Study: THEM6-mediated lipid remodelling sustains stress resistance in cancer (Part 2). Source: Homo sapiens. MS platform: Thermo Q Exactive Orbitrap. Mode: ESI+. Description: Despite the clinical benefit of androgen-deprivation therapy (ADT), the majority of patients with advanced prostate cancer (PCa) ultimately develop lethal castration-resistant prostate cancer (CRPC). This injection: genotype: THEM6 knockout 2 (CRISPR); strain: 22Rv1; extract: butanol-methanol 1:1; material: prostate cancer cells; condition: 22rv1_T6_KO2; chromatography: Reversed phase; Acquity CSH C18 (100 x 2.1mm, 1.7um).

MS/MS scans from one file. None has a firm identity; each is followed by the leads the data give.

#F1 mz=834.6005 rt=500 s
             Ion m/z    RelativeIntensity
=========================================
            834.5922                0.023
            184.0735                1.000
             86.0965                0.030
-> Probably PC 40:6, C48H84NO8P, as [M+H]+. (p = 0.84).
Peak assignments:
- 834.5922 precursor
- 184.0735 C5H15NO4P+

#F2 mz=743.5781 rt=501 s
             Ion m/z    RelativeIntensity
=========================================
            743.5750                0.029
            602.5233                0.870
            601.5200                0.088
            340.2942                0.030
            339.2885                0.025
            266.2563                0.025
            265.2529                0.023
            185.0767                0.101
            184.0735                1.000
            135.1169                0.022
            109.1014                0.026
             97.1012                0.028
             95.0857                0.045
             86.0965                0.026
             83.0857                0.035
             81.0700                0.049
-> Probably PC O-34:3, C42H80NO7P, as [M+H]+. What was isolated is the M+1 isotope of that ion. (p = 0.80)

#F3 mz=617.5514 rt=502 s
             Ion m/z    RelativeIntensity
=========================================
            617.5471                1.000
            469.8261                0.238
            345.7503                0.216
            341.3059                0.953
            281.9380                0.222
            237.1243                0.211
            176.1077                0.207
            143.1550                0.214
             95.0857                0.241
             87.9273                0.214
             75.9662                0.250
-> Low-mass fragments fit 143.1550 C8H19N2+, 95.0857 C7H11+.

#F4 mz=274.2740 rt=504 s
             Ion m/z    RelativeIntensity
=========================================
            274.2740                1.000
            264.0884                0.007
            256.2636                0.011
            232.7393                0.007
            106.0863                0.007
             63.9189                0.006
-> Composition C16H36NO2+; not identified further.

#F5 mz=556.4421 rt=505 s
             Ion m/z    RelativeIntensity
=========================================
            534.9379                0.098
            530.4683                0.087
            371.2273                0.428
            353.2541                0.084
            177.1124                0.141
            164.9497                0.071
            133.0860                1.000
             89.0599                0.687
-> Likely Octaethylene glycol monododecyl ether, CCCCCCCCCCCCOCCOCCOCCOCCOCCOCCOCCOCCO or a close isomer (C28H58O9, [M+NH4]+). Class: Organooxygen compounds. (p = 0.74).
Possible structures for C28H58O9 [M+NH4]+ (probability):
- Octaethylene glycol monododecyl ether, CCCCCCCCCCCCOCCOCCOCCOCCOCCOCCOCCOCCO 74%
- none of these 26%
Peak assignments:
- 371.2273 C16H35O9+
- 353.2541 C17H37O7+
- 177.1124 C8H17O4+
- 133.0860 C6H13O3+
- 89.0599 C4H9O2+

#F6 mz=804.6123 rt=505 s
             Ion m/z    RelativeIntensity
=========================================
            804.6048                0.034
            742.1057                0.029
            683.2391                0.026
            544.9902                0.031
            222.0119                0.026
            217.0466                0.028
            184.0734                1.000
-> Tentatively the lipid PC 36:1;O (C44H86NO9P, [M+H]+). (p = 0.51).
Peak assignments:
- 804.6048 precursor
- 184.0734 C5H15NO4P+

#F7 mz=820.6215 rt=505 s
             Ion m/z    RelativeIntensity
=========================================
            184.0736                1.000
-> Likely formula C48H86NO7P ([M+H]+, ion C48H87NO7P+). Class: Glycerophospholipids. (p = 0.82).
Peak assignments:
- 184.0736 C5H15NO4P+

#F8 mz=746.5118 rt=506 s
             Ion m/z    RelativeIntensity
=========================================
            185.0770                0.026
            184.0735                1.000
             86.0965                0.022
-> Tentative composition C41H74NNaO7P+. Another ion of the same compound would help confirm this. (p = 0.84)

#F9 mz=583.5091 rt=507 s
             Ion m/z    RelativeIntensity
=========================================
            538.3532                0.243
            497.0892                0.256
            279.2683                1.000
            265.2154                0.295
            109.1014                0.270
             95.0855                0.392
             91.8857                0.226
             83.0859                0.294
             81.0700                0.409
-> Tentative composition C39H67O3+. (p = 0.72).
Peak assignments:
- 279.2683 C19H35O+
- 265.2154 C17H29O2+
- 109.1014 C8H13+
- 95.0855 C7H11+
- 83.0859 C6H11+
- 81.0700 C6H9+

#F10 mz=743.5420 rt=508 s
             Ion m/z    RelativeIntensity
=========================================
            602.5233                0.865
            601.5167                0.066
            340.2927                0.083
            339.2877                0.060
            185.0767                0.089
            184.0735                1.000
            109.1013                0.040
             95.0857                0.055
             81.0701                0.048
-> Composition C41H77NO8P+; not identified further. Class: Glycerophospholipids. What was isolated is the M+1 isotope of that ion. (p = 0.94)

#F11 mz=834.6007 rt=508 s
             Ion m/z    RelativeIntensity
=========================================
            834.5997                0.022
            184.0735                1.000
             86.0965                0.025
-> Probably PC 40:6, C48H84NO8P, as [M+H]+. (p = 0.88).
Peak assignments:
- 834.5997 precursor
- 184.0735 C5H15NO4P+

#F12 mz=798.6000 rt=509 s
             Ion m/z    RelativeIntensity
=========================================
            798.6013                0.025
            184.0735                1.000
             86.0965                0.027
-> Tentative composition C45H85NO8P+.
Peak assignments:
- 798.6013 precursor
- 184.0735 C5H15NO4P+

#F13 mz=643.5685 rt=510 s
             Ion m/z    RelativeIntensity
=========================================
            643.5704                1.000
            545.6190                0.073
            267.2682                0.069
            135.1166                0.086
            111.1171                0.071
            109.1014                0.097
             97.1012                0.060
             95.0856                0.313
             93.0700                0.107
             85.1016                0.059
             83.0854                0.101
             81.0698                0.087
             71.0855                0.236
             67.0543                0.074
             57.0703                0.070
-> Ranked ion formulas (unconfirmed): C42H75O4+ (score 0.63, explains 94%). If right, neutral C42H74O4, [M+H]+. Under C42H75O4+: fragment formulas: 267.2682 C18H35O+, 135.1166 C10H15+, 111.1171 C8H15+, 109.1014 C8H13+, 97.1012 C7H13+, 95.0856 C7H11+, 93.0700 C7H9+, 85.1016 C6H13+, 83.0854 C6H11+, 81.0698 C6H9+, 71.0855 C5H11+, 67.0543 C5H7+, 57.0703 C4H9+.

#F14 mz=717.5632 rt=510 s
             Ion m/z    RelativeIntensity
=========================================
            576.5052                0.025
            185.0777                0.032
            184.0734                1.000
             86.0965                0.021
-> Probably PC O-32:2, C40H78NO7P, as [M+H]+. What was isolated is the M+1 isotope of that ion. (p = 0.86)

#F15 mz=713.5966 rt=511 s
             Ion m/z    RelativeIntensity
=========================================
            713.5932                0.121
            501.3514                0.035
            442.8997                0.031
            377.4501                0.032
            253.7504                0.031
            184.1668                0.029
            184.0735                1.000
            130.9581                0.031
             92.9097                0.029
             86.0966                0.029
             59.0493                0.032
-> Probably SM 36:1;O2, C41H83N2O6P, as [M+H-H2O]+. (p = 0.79).
Peak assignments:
- 713.5932 precursor
- 184.0735 C5H15NO4P+

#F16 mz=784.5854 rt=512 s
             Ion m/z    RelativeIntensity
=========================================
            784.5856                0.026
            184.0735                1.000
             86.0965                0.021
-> Probably PC 36:3, C44H82NO8P, as [M+H]+. (p = 0.79).
Peak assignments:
- 784.5856 precursor
- 184.0735 C5H15NO4P+

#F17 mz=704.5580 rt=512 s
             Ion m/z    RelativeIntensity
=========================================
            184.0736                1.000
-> Probably PC O-31:1, C39H78NO7P, as [M+H]+. (p = 0.81).
Peak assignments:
- 184.0736 C5H15NO4P+

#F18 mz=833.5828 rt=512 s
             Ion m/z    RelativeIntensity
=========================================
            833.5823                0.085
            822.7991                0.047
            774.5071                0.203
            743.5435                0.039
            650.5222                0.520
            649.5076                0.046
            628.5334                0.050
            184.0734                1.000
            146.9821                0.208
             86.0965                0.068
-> Tentative composition C46H84NNaO8P+. What was isolated is the M+1 isotope of that ion. (p = 0.63)

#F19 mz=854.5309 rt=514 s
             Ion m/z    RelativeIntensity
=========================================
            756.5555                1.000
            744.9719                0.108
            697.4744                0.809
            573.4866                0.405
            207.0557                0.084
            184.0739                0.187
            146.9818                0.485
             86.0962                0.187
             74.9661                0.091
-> Tentatively the lipid PS 38:2 (C44H82NO10P, [M+K]+). Another ion of the same compound would help confirm this. (p = 0.66).
Peak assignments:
- 756.5555 C44H79KNO6+ loss of H3PO4
- 697.4744 C41H71KO4P+
- 573.4866 C37H65O4+
- 207.0557 C6H17KO3P+
- 86.0962 C5H12N+
